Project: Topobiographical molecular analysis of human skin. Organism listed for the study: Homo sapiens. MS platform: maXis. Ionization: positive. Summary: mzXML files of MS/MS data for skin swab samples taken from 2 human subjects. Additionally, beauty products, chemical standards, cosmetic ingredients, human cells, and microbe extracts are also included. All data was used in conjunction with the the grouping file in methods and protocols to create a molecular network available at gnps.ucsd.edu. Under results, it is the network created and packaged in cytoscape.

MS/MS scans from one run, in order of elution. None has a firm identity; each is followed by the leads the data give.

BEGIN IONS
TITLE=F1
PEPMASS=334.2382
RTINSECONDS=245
109.098 9
111.043 8 C6H7O2+
143.104 10
150.066 8
191.071 8 C11H11O3+
210.117 8
212.201 100 C13H26NO+
213.085 9
213.204 23
214.206 14
224.135 10
227.104 8
234.184 55 C15H24NO+
239.244 8
250.144 14 C14H20NO3+ (C6H12 lost)
252.158 9 C14H22NO3+ (C6H10 lost)
254.170 11
265.149 8
279.242 59
295.136 9
295.207 9
305.735 9
307.204 9
309.223 9
313.222 9
314.123 9
325.218 14
334.238 69 C20H32NO3+ precursor
END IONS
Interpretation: Tentative composition C20H32NO3+. Confidence 0.57.

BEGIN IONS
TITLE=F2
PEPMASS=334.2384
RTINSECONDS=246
124.042 6
126.051 20
135.110 6
144.111 7
155.142 5 C10H19O+
180.019 8
191.024 6
210.132 9
212.201 100 C13H26NO+
213.205 18
233.065 7
234.183 15 C15H24NO+
237.135 6
240.041 6
250.148 11
251.151 5
264.168 6
268.156 6
279.241 36
282.167 7
293.259 6
307.208 7
309.220 11
310.226 7
319.657 6
325.217 10
327.228 5
334.239 61 C20H32NO3+ precursor
END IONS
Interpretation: Tentative composition C20H32NO3+. Confidence 0.54.

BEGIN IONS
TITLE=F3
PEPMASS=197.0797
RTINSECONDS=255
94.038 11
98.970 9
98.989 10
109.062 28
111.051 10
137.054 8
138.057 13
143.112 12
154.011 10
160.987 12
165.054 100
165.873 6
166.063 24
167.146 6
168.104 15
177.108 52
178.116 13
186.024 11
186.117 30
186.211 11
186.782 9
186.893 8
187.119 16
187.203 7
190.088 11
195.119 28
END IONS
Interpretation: Tentative composition C10H13O4+. Much of the strong signal is not assigned to this ion.

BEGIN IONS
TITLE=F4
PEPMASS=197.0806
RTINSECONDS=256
105.030 8
107.076 5
108.027 6
129.990 4
133.088 6
134.048 3
137.060 11 C8H9O2+ (C2H4O2 lost)
143.110 5
152.036 5
160.022 5
165.054 100 C9H9O3+ (CH4O lost)
166.055 16
167.092 3
169.113 7
172.002 4
173.120 4
174.134 5
177.109 24
178.108 8
184.020 3
186.081 5
186.114 33
188.110 7
195.120 19
195.158 8
197.081 43 C10H13O4+ precursor
END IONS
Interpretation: Tentative composition C10H13O4+. Confidence 0.85.
Ranked candidates for C10H12O4 [M+H]+: Methyl beta-orcinolcarboxylate, COC(=O)c1c(C)cc(O)c(C)c1O: 0.08; methyl 4,6-dihydroxy-2,3-dimethylbenzoate, COC(=O)c1c(O)cc(O)c(C)c1C: 0.04; Sparassol, COC(=O)c1c(C)cc(OC)cc1O: 0.03; none of these: 0.85

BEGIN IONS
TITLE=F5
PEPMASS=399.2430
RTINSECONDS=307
97.102 2
107.067 6
111.115 1
113.130 3
124.989 3
127.146 4
133.085 42 C6H13O3+
134.088 1
150.961 1
151.096 100 C6H15O4+
152.099 8
153.101 2
167.184 1
169.195 8 C12H25+
199.174 1
213.221 6 C14H29O+
214.221 2
257.247 6 C16H33O2+
275.252 2
319.202 1
319.285 83 C18H39O4+ (SO3 lost)
320.288 11
321.291 3
END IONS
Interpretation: [M+H]+ of C18H38O7S; a weak lead is 2-[2-(2-dodecoxyethoxy)ethoxy]ethyl hydrogen sulfate, CCCCCCCCCCCCOCCOCCOCCOS(=O)(=O)O or something close to it. Likely class: Organic sulfuric acids and derivatives. Confidence 0.54.
Ranked candidates for C18H38O7S [M+H]+: 2-[2-(2-dodecoxyethoxy)ethoxy]ethyl hydrogen sulfate, CCCCCCCCCCCCOCCOCCOCCOS(=O)(=O)O: 0.54; none of these: 0.46

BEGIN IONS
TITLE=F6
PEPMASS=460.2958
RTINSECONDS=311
89.059 3
97.096 2
99.118 2
122.939 2
124.987 3
133.085 14 C6H13O3+
134.087 2
151.096 11 C6H15O4+
152.098 3
169.196 3
177.112 8
180.014 2
195.122 31 C8H19O5+
196.126 2
213.217 4
257.249 12
258.075 2
275.257 3
301.271 3
319.285 41 C18H39O4+
320.289 7
363.312 100 C20H43O5+ (H3NO3S lost)
364.315 30
365.322 4
377.201 5
385.292 7
386.296 3
458.159 3
END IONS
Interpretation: [M+NH4]+ of C20H42O8S; a weak lead is CCCCCCCCCCCCOCCOCCOCCOCCOS(=O)(=O)O or something close to it. Likely class: Organic sulfuric acids and derivatives. This scan alone may not settle the call. Confidence 0.59.
Ranked candidates for C20H42O8S [M+NH4]+: CCCCCCCCCCCCOCCOCCOCCOCCOS(=O)(=O)O: 0.59; none of these: 0.41

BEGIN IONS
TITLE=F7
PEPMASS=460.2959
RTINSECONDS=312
87.004 2
107.070 2
113.128 2
117.085 2
120.943 2
123.098 2
133.085 11 C6H13O3+
135.093 2
151.095 9 C6H15O4+
169.196 3
170.201 2
177.113 7
195.122 32 C8H19O5+
196.125 6
240.760 2
258.248 4
272.009 2
301.278 3
319.285 13 C18H39O4+
320.290 4
321.296 2
354.286 2
363.312 100 C20H43O5+ (H3NO3S lost)
364.316 26
365.322 2
378.201 2
385.296 8
444.278 2
END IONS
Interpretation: [M+NH4]+ of C20H42O8S; a weak lead is CCCCCCCCCCCCOCCOCCOCCOCCOS(=O)(=O)O or something close to it. Likely class: Organic sulfuric acids and derivatives. Confidence 0.61.
Ranked candidates for C20H42O8S [M+NH4]+: CCCCCCCCCCCCOCCOCCOCCOCCOS(=O)(=O)O: 0.61; none of these: 0.39

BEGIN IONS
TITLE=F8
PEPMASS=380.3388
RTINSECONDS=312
101.061 16
107.066 6
113.134 7
127.147 5 C9H19+
133.084 25
134.087 7
145.086 6 C7H13O3+
151.086 5
155.142 5 C10H19O+
177.112 13
195.123 25 C8H19O5+
199.168 100 C12H23O2+
200.174 11
212.166 6
213.219 12
257.249 6
273.205 7
274.216 11
275.210 6
275.240 7
301.272 7 C18H37O3+ (C2H9NO2 lost)
317.236 8
319.280 6 C18H39O4+ (C2H7NO lost)
320.290 18
361.245 7
363.311 55 C20H43O5+ (NH3 lost)
364.312 10
365.316 13
END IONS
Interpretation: [M+NH4]+ of C20H42O5; a weak lead is 3,6,9,12-Tetraoxatetracosan-1-ol, CCCCCCCCCCCCOCCOCCOCCOCCO or something close to it. Confidence 0.54.
Ranked candidates for C20H42O5 [M+NH4]+: 3,6,9,12-Tetraoxatetracosan-1-ol, CCCCCCCCCCCCOCCOCCOCCOCCO: 0.54; none of these: 0.46

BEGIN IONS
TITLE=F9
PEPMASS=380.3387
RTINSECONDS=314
127.148 5 C9H19+
133.084 25
143.107 4 C8H15O2+
146.090 5
151.096 15 C6H15O4+
155.129 5
155.146 6
157.086 5 C8H13O3+
169.191 5
177.114 8
185.154 5 C11H21O2+
195.124 18
196.126 10
199.169 100 C12H23O2+
200.172 10
201.173 6
213.220 9
229.182 5
230.932 5
257.249 5
273.211 11
274.201 4
317.233 5
319.284 4 C18H39O4+ (C2H7NO lost)
361.253 4
363.307 42 C20H43O5+ (NH3 lost)
364.314 17
378.222 4
END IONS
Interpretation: [M+NH4]+ of C20H42O5; a weak lead is 3,6,9,12-Tetraoxatetracosan-1-ol, CCCCCCCCCCCCOCCOCCOCCOCCO or something close to it. Confidence 0.63.
Ranked candidates for C20H42O5 [M+NH4]+: 3,6,9,12-Tetraoxatetracosan-1-ol, CCCCCCCCCCCCOCCOCCOCCOCCO: 0.63; none of these: 0.37

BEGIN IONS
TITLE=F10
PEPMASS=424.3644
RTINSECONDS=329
113.130 6
120.039 4
127.144 5
133.085 12
134.089 7
169.195 21 C12H25+
177.112 22
195.123 7 C8H19O5+
213.221 19 C14H29O+
222.147 5
239.148 38 C10H23O6+
257.249 5
301.275 5
302.278 6
303.292 7
319.284 5 C18H39O4+
323.279 5
338.131 7
354.155 4
363.318 9
377.836 7
407.336 100 C22H47O6+ (NH3 lost)
408.343 17
409.340 7
410.106 4
410.650 4
410.985 4
413.395 8
END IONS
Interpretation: Likely Laureth-5, CCCCCCCCCCCCOCCOCCOCCOCCOCCO or a close isomer (C22H46O6, [M+NH4]+). Confidence 0.84.
Ranked candidates for C22H46O6 [M+NH4]+: Laureth-5, CCCCCCCCCCCCOCCOCCOCCOCCOCCO: 0.84; none of these: 0.16

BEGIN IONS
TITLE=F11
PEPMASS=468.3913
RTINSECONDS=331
89.056 5
117.090 7 C6H13O2+
126.133 5
127.149 5 C9H19+
133.084 46
134.087 8
161.117 12 C8H17O3+
170.212 8
177.112 28
178.119 6
195.126 11
213.218 10 C14H29O+
221.140 12
239.148 8 C10H23O6+
257.245 31 C16H33O2+
258.249 8
283.176 32 C12H27O7+
284.180 10
301.274 9
363.313 6
385.293 13
407.329 7
408.714 7
451.365 100 C24H51O7+ (NH3 lost)
452.365 24
453.363 10
454.246 6
468.390 5 C24H54NO7+ precursor
END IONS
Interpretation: [M+NH4]+ of C24H50O7; a weak lead is Hexaethylene glycol monododecyl ether, CCCCCCCCCCCCOCCOCCOCCOCCOCCOCCO or something close to it. Confidence 0.69.
Ranked candidates for C24H50O7 [M+NH4]+: Hexaethylene glycol monododecyl ether, CCCCCCCCCCCCOCCOCCOCCOCCOCCOCCO: 0.69; none of these: 0.31

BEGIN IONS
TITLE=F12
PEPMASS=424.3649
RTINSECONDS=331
89.055 8
97.095 8
133.084 57
135.096 14
151.095 12 C6H15O4+
169.191 14
177.113 8
178.116 10
181.158 10 C12H21O+
184.165 11
213.224 9
221.137 20
222.140 10
239.148 77 C10H23O6+
240.154 26
257.247 21
258.245 10
260.204 9
301.272 8
318.275 11
319.285 10
321.291 11
342.284 13
344.189 9
363.309 11 C20H43O5+ (C2H7NO lost)
407.338 100 C22H47O6+ (NH3 lost)
408.339 29
409.345 12
END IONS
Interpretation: [M+NH4]+ of C22H46O6; a weak lead is Laureth-5, CCCCCCCCCCCCOCCOCCOCCOCCOCCO or something close to it. Confidence 0.62.
Ranked candidates for C22H46O6 [M+NH4]+: Laureth-5, CCCCCCCCCCCCOCCOCCOCCOCCOCCO: 0.62; CCCCCCC(C)CCCCOCCOCCOCCOCCOCCO: 0.03; none of these: 0.35

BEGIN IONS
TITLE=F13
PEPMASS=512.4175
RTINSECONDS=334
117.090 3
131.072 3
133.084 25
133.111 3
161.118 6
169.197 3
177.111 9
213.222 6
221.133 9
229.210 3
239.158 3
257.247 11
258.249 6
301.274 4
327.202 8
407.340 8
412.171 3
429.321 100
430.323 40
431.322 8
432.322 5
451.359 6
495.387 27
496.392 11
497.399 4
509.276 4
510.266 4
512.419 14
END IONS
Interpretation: Tentative composition C26H58NO8+. Another ion of the same compound would help confirm this.

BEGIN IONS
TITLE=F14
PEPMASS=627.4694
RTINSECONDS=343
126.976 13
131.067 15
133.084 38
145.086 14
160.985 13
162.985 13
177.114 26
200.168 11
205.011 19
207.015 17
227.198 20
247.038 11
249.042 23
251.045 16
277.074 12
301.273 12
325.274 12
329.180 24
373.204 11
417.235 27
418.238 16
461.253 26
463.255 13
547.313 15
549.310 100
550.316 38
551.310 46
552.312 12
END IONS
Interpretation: Tentative composition C32H67O11+. This spectrum alone may not be enough to confirm it. Much of the strong signal is not assigned to this ion.

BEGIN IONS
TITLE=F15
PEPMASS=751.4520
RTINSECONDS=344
117.090 8 C6H13O2+
127.148 10 C9H19+
133.085 44 C6H13O3+
134.088 10
161.119 13
177.112 33
213.221 10 C14H29O+
219.123 11 C10H19O5+
221.139 25 C10H21O5+
257.247 25 C16H33O2+
258.251 17
265.164 19 C12H25O6+
283.175 8 C12H27O7+
301.273 36 C18H37O3+
302.276 11
309.191 14 C14H29O7+
345.301 9 C20H41O4+
354.219 11
389.328 9 C22H45O5+
397.246 15 C29H33O+
451.357 9 C24H51O7+
503.310 13
504.308 11
627.465 11 C32H67O11+
650.451 7
671.496 100 C34H71O12+ (SO3 lost)
672.502 42
673.499 21
END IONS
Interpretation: Tentative composition C34H71O15S+. Confidence 0.70.
Ranked candidates for C34H70O15S [M+H]+: CCCCCCCCCCCCOCCOCCOCCOCCOCCOCCOCCOCCOCCOCCOCCOS(=O)(=O)O: 0.30; none of these: 0.70
